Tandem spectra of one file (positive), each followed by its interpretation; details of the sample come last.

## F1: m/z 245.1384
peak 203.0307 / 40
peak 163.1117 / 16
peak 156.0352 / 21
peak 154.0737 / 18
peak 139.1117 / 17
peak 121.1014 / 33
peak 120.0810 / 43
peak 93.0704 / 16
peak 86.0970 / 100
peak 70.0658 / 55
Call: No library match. Formula: undetermined. Low-mass fragments fit 139.1117 C9H15O+, 121.1014 C9H13+, 120.0810 C8H10N+, 93.0704 C7H9+, 86.0970 C5H12N+. Possible markers: 120.0810 (phenylalanine immonium), 86.0970 (leucine or isoleucine immonium). RT = 8.7 min

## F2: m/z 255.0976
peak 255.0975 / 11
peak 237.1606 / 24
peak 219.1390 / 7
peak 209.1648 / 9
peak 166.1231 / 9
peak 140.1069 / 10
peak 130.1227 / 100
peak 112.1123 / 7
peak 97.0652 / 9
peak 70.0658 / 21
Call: Composition C11H15N2O5+; not identified further. A better scan would help confirm this. RT = 8.7 min

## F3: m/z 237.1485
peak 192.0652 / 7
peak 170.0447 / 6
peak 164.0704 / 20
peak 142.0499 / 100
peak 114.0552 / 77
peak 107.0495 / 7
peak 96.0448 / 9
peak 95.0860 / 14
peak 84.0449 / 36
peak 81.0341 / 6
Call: Best ion formula, uncertain: C14H21O3+. This spectrum alone may not be enough to confirm it. Some main peaks are unassigned, so the spectrum may be mixed. RT = 8.7 min

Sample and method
Species: Streptomyces clavuligerus
Study design: Streptomyces clavuligerus wild type and strains overexpressing frr, rpsL or rpsL variants (K88E, L90K, R94G) were grown on solid media and extracted with methanol or ethyl acetate. Untargeted LC-MS/MS and molecular networking were used to find specialized metabolites, including ones from silent gene clusters.
Sample: strain: ATCC 27064
Dataset: Streptomyces clavuligerus Lab
